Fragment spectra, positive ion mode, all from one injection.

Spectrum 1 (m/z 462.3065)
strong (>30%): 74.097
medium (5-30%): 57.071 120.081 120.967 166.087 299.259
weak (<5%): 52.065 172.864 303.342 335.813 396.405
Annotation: By mass alone: 166.087 C9H12NO2+, 120.081 C8H10N+. No confident formula. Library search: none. Observed at 280 s.

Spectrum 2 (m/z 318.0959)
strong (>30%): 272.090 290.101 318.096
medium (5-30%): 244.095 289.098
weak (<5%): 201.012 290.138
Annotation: The ion is C19H13N2O3+. The selected precursor is its M+1 isotope peak. Observed at 272 s.

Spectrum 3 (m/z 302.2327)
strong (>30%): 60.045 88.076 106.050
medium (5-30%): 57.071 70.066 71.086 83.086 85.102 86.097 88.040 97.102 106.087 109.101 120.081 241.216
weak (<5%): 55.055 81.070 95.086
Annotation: Tentatively Ser-C13:0, CCCCCCCCCCCCC(=O)NC(CO)C(=O)O or a related isomer (C16H31NO4, [M+H]+). The candidate was generated in silico. Likely class: Carboxylic acids and derivatives. Observed at 287 s.
Ranked candidates for C16H31NO4 [M+H]+: Ser-C13:0, CCCCCCCCCCCCC(=O)NC(CO)C(=O)O (in silico): 0.77; other: 0.23
Assigned peaks: m/z 55.055 C4H7+; m/z 57.071 C4H9+; m/z 60.045 C2H6NO+; m/z 70.066 C4H8N+; m/z 71.086 C5H11+; m/z 81.070 C6H9+; m/z 83.086 C6H11+; m/z 85.102 C6H13+; m/z 86.097 C5H12N+; m/z 88.040 C3H6NO2+; m/z 88.076 C4H10NO+; m/z 95.086 C7H11+; m/z 97.102 C7H13+; m/z 106.050 C3H8NO3+; m/z 106.087 C4H12NO2+; m/z 109.101 C8H13+; m/z 120.081 C8H10N+; m/z 241.216 C15H29O2+ loss of CH3NO2

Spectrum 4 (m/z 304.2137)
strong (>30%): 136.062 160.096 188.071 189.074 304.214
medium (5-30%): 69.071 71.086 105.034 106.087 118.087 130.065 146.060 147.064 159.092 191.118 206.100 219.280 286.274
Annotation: By mass alone: 159.092 C10H11N2+, 136.062 C5H6N5+, 118.087 C5H12NO2+, 106.087 C4H12NO2+, 71.086 C5H11+. No confident formula. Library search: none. Observed at 213 s.

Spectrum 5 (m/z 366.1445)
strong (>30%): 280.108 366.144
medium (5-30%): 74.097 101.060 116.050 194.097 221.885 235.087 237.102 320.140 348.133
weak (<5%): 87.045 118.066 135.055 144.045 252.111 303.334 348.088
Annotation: Likely formula C20H19N3O4 ([M+H]+, ion C20H20N3O4+). Observed at 198 s.
Assigned peaks: m/z 74.097 C4H12N+; m/z 87.045 C4H7O2+; m/z 101.060 C5H9O2+; m/z 116.050 C8H6N+; m/z 135.055 C7H7N2O+; m/z 194.097 C14H12N+; m/z 235.087 C15H11N2O+; m/z 237.102 C15H13N2O+; m/z 280.108 C16H14N3O2+ loss of C4H6O2; m/z 320.140 C19H18N3O2+ loss of CH2O2; m/z 366.144 precursor

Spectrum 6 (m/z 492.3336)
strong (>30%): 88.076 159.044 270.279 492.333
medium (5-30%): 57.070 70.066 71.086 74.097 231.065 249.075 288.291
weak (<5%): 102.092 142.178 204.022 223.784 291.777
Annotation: By mass alone: 88.076 C4H10NO+, 74.097 C4H12N+, 70.066 C4H8N+, 57.070 C4H9+. No confident formula. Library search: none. Observed at 284 s.

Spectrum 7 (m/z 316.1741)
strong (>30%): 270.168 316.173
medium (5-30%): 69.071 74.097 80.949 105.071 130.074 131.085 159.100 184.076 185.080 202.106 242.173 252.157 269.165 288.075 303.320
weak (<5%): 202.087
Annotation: Best ion formula, uncertain: C18H23N2O3+. The selected precursor is its M+1 isotope peak. Observed at 241 s.

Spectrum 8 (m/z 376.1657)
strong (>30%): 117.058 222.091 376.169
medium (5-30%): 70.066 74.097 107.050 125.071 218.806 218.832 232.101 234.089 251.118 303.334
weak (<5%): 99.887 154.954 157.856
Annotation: By mass alone: 125.071 C6H9N2O+, 107.050 C7H7O+, 74.097 C4H12N+. No confident formula. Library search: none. Observed at 198 s.

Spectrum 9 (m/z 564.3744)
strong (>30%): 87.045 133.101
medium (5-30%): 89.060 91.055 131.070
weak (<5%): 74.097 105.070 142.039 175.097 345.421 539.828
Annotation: Formula candidates: C28H54NO10+ (score 0.78, explains 79%). Under C28H54NO10+: fragments: 133.101 C10H13+, 131.070 C6H11O3+, 105.070 C8H9+, 91.055 C7H7+, 89.060 C4H9O2+, 87.045 C4H7O2+. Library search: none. Observed at 248 s.

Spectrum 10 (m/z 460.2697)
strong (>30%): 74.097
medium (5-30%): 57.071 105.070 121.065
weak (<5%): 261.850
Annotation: By mass alone: 121.065 C8H9O+, 105.070 C8H9+. No confident formula. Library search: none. Observed at 253 s.

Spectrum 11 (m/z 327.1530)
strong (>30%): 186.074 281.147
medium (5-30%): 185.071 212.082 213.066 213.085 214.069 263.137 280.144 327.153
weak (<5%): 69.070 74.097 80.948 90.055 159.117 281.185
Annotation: Mass differences fit CH2O2 to 281.147. Formula candidates: C13H24N2NaO6+ (score 0.13, explains 67%). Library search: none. Observed at 284 s.

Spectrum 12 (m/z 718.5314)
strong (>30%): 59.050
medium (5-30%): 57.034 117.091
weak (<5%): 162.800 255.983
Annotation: Likely formula C35H72O13 ([M+NH4]+, ion C35H76NO13+). Observed at 266 s.
Ranked candidates for C35H72O13 [M+NH4]+: CC(O)COC(C)COC(C)COC(C)COC(C)COC(C)COC(C)COC(C)COC(C)COC(C)COC(C)COCCO (in silico): 0.11; CC(CO)OCC(C)OCC(C)OCC(C)OCC(C)OCC(C)OCC(C)OCC(C)OCC(C)OCC(C)OCC(C)OCCO (in silico): 0.09; other: 0.80
Assigned peaks: m/z 57.034 C3H5O+; m/z 59.050 C3H7O+; m/z 117.091 C6H13O2+

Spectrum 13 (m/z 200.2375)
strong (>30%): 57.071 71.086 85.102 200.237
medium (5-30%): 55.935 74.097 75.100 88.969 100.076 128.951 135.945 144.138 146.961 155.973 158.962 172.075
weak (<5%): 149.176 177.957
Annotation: Best ion formula, uncertain: C13H30N+. The call may need more than this one scan. Observed at 275 s.
Assigned peaks: m/z 57.071 C4H9+; m/z 71.086 C5H11+; m/z 74.097 C4H12N+; m/z 85.102 C6H13+; m/z 200.237 precursor

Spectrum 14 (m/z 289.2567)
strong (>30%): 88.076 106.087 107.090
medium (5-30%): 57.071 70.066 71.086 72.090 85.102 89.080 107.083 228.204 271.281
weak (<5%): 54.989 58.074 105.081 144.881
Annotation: [M+H]+ of C16H33NO3; probably Lauryl diethanolamide, CCCCCCCCCCCC(=O)N(CCO)CCO or a near isomer. Likely class: Fatty Acyls. The selected precursor is its M+1 isotope peak. Observed at 278 s.

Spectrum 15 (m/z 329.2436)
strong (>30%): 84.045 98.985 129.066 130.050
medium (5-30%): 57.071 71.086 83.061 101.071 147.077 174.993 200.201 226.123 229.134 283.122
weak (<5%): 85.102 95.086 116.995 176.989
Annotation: [M+H]+ of C17H32N2O4; probably 5-amino-2-(dodecanoylamino)-5-oxopentanoic acid, CCCCCCCCCCCC(=O)NC(CCC(N)=O)C(=O)O or a near isomer. Likely class: Carboxylic acids and derivatives. Observed at 261 s.
Ranked candidates for C17H32N2O4 [M+H]+: 5-amino-2-(dodecanoylamino)-5-oxopentanoic acid, CCCCCCCCCCCC(=O)NC(CCC(N)=O)C(=O)O: 0.89; other: 0.11
Assigned peaks: m/z 57.071 C4H9+; m/z 71.086 C5H11+; m/z 83.061 C4H7N2+; m/z 84.045 C4H6NO+; m/z 85.102 C6H13+; m/z 101.071 C4H9N2O+; m/z 129.066 C5H9N2O2+; m/z 130.050 C5H8NO3+; m/z 147.077 C5H11N2O3+; m/z 200.201 C12H26NO+

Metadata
Species: Bacillus subtilis
Treatment: sulfamethoxazole
Study: ChemProp2-Xenobiotic Metabolism
